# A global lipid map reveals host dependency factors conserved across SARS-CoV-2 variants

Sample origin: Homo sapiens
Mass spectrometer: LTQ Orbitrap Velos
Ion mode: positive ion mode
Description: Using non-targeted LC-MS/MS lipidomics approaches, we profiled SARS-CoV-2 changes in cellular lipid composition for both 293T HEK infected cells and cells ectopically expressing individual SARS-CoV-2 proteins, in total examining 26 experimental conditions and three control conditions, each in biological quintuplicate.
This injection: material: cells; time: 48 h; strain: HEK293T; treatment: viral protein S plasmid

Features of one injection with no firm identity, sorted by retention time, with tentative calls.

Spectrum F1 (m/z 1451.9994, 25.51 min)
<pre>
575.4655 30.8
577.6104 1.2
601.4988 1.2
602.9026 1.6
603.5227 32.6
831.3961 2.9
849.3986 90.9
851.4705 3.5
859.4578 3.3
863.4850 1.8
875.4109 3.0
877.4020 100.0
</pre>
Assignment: Ion formula probably C79H146NaO17P2+. This scan alone may not settle the call. Some main peaks are unassigned, so the spectrum may be mixed.

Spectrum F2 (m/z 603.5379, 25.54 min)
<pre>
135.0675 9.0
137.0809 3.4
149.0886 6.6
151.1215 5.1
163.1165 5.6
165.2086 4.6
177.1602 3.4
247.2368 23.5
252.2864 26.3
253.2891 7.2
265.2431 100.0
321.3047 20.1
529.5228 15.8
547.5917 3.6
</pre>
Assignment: Composition C39H71O4+; not identified further. This scan alone may not settle the call. Some main peaks are unassigned, so the spectrum may be mixed.

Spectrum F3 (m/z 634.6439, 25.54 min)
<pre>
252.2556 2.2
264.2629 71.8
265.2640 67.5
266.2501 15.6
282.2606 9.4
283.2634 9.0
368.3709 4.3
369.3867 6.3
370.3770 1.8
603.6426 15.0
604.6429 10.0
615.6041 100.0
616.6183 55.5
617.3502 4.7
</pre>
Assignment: Ion formula probably C42H82NO2+. What was isolated is the M+2 isotope of that ion.

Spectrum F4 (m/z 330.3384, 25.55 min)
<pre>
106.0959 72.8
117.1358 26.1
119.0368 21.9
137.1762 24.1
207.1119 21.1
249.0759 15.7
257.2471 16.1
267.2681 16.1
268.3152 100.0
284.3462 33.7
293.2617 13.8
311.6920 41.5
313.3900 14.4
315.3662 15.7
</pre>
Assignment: Composition C20H44NO2+; not identified further. Some main peaks are unassigned, so the spectrum may be mixed.

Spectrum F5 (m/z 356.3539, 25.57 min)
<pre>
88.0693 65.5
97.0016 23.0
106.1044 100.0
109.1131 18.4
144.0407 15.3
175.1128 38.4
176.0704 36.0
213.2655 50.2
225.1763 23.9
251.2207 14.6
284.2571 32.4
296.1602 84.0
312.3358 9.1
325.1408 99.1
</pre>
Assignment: Ion formula probably C22H46NO2+.

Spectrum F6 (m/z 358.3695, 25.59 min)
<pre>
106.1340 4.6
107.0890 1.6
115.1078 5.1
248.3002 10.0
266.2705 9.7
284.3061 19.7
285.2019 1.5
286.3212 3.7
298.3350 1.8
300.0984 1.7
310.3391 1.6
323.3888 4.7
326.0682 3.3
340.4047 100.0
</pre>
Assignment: Ion formula probably C22H48NO2+. Some main peaks are unassigned, so the spectrum may be mixed.

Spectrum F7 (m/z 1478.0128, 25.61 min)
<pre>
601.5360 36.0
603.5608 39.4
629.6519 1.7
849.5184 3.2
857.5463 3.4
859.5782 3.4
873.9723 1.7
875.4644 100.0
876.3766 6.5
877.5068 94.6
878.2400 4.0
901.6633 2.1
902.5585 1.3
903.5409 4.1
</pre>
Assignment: Ion formula probably C81H148NaO17P2+. This scan alone may not settle the call. Some main peaks are unassigned, so the spectrum may be mixed.

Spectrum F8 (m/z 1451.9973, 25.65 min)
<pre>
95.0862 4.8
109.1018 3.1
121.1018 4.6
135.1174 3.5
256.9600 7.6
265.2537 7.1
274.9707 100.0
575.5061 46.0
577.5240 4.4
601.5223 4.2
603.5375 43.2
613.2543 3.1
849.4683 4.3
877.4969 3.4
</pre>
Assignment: Ion C79H146NaO17P2+, likely [M+Na]+ of C79H146O17P2; structure open.
Peaks:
- 274.9707 C3H10NaO9P2+
- 265.2537 C18H33O+
- 256.9600 C3H8NaO8P2+
- 121.1018 C9H13+
- 95.0862 C7H11+

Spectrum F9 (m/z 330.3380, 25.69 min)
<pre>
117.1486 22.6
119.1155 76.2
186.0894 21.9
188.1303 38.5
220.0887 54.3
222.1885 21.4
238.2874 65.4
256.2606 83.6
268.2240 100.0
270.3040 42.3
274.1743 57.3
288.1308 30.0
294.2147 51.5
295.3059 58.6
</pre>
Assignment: Ion formula probably C20H44NO2+. Some main peaks are unassigned, so the spectrum may be mixed.

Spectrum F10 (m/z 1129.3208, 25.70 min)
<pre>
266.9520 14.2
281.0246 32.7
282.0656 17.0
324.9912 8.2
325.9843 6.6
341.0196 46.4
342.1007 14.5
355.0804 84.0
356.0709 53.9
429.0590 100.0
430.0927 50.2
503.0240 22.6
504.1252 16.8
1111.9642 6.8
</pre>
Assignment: Likely siloxane background ion. This scan alone may not settle the call.

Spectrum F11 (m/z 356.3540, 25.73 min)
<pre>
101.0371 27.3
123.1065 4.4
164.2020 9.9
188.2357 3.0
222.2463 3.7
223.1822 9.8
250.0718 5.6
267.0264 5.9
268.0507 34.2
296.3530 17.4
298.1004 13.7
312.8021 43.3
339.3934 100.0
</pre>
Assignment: Composition C22H46NO2+; not identified further. Some main peaks are unassigned, so the spectrum may be mixed.

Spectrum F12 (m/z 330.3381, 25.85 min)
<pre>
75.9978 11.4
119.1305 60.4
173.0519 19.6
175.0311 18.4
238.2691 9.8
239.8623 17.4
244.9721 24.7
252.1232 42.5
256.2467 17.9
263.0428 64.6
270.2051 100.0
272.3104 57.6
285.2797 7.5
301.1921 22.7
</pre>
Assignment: Ion formula probably C20H44NO2+. Some main peaks are unassigned, so the spectrum may be mixed.

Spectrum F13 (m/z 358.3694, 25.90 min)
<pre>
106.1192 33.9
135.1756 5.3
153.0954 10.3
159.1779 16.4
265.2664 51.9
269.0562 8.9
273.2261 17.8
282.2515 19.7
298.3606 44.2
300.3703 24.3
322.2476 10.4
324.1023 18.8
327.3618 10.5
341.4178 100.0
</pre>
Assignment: Ion formula probably C22H48NO2+. This scan alone may not settle the call.

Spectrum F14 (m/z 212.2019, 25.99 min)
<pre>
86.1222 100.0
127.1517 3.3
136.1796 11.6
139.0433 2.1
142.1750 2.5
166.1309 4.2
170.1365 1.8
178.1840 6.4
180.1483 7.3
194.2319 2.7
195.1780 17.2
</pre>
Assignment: Ion formula probably C13H26NO+. Some main peaks are unassigned, so the spectrum may be mixed.

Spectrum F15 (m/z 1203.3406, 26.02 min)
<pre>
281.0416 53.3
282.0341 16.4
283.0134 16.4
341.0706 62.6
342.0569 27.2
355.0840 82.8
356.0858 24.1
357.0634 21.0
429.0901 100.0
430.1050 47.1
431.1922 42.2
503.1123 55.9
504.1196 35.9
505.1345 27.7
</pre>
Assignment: Likely siloxane background ion. This scan alone may not settle the call.

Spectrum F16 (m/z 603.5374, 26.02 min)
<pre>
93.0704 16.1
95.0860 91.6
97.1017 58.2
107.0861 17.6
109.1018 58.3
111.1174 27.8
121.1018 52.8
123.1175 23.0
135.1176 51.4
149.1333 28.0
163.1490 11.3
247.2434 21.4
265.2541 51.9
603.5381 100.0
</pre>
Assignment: Ion C39H71O4+, likely [M+H-H2O]+ of C39H72O5; structure open. Class: Glycerolipids.
Peaks:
- 603.5381 C39H71O4+ (precursor)
- 265.2541 C18H33O+
- 247.2434 C18H31+
- 163.1490 C12H19+
- 149.1333 C11H17+
- 135.1176 C10H15+
- 123.1175 C9H15+
- 121.1018 C9H13+
- 111.1174 C8H15+
- 109.1018 C8H13+
- 107.0861 C8H11+
- 97.1017 C7H13+
- 95.0860 C7H11+
- 93.0704 C7H9+

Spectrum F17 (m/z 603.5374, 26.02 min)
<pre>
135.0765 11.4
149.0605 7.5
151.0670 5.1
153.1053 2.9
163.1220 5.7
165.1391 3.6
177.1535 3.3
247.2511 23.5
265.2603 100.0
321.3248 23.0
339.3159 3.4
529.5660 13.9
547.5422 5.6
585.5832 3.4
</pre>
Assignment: Ion formula probably C39H71O4+. This scan alone may not settle the call. Some main peaks are unassigned, so the spectrum may be mixed.

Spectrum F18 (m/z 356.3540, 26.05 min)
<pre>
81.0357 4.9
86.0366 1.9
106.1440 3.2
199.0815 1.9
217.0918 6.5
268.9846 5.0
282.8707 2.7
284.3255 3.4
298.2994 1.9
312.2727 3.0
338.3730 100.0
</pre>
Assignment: Ion formula probably C22H46NO2+. Some main peaks are unassigned, so the spectrum may be mixed.

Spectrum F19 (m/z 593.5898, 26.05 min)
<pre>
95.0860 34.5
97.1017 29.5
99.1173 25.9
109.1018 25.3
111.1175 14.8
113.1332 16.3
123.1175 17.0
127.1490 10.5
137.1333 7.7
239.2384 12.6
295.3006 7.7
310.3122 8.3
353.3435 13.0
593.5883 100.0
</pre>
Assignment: Ion formula probably C39H77O3+. Another ion of the same compound would help confirm this.
Peaks:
- 593.5883 C39H77O3+ (precursor)
- 353.3435 C23H45O2+
- 295.3006 C20H39O+
- 239.2384 C16H31O+
- 137.1333 C10H17+
- 127.1490 C9H19+
- 123.1175 C9H15+
- 113.1332 C8H17+
- 111.1175 C8H15+
- 109.1018 C8H13+
- 99.1173 C7H15+
- 97.1017 C7H13+
- 95.0860 C7H11+

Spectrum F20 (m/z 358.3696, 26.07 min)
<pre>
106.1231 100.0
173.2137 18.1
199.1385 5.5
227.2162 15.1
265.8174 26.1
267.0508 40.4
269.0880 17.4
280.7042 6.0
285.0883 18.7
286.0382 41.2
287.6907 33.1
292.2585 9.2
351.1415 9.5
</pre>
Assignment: Ion formula probably C22H48NO2+.

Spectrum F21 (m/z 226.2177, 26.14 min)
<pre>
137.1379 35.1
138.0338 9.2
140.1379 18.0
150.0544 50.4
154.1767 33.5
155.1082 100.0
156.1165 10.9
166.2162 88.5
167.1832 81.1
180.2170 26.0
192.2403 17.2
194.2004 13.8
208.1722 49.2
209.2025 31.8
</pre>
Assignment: Ion formula probably C14H28NO+. This scan alone may not settle the call. Some main peaks are unassigned, so the spectrum may be mixed.

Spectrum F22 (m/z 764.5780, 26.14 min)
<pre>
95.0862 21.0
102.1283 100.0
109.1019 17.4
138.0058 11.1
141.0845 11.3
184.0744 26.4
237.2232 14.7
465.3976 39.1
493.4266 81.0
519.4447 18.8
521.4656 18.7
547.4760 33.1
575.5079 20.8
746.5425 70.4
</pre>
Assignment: Low-mass fragments fit 109.1019 C8H13+, 102.1283 C6H16N+, 95.0862 C7H11+. No confident formula. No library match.

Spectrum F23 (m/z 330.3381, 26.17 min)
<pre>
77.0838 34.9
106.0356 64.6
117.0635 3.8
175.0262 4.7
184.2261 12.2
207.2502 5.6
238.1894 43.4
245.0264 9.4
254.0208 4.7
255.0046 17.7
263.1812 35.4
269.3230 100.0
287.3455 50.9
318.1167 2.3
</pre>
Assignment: Composition C20H44NO2+; not identified further. Some main peaks are unassigned, so the spectrum may be mixed.

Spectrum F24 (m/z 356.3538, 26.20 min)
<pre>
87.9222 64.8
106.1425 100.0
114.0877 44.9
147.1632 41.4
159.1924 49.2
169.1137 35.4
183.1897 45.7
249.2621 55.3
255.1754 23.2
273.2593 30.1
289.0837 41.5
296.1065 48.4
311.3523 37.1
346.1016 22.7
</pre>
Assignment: Ion formula probably C22H46NO2+.

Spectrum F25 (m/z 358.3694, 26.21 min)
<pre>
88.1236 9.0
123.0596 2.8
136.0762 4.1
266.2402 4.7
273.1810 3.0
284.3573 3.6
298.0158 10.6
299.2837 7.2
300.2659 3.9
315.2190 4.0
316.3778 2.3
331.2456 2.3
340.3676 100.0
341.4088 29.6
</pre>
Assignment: Ion formula probably C22H48NO2+.

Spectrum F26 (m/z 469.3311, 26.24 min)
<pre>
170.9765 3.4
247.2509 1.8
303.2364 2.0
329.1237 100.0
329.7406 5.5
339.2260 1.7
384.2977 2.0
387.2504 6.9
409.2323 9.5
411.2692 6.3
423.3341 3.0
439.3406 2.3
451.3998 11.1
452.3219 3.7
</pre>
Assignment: Ion formula probably C28H46NaO4+. This scan alone may not settle the call. Some main peaks are unassigned, so the spectrum may be mixed.

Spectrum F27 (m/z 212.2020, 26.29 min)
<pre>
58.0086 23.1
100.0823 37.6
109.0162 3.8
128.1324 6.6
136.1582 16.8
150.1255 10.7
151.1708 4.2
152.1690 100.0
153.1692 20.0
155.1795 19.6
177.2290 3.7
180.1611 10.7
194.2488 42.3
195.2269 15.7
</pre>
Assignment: Ion formula probably C13H26NO+. This scan alone may not settle the call. Some main peaks are unassigned, so the spectrum may be mixed.

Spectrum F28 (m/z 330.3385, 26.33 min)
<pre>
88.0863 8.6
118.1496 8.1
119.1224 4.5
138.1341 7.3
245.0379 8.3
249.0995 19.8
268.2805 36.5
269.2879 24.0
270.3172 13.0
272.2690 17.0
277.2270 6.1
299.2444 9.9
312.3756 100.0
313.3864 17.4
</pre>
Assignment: Ion formula probably C20H44NO2+. Some main peaks are unassigned, so the spectrum may be mixed.

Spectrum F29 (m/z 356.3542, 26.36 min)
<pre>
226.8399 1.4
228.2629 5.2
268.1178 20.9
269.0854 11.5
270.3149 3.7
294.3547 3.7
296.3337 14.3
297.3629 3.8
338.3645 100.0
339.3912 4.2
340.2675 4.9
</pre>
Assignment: Ion C22H46NO2+, likely [M+H]+ of C22H45NO2; structure open. Some main peaks are unassigned, so the spectrum may be mixed.
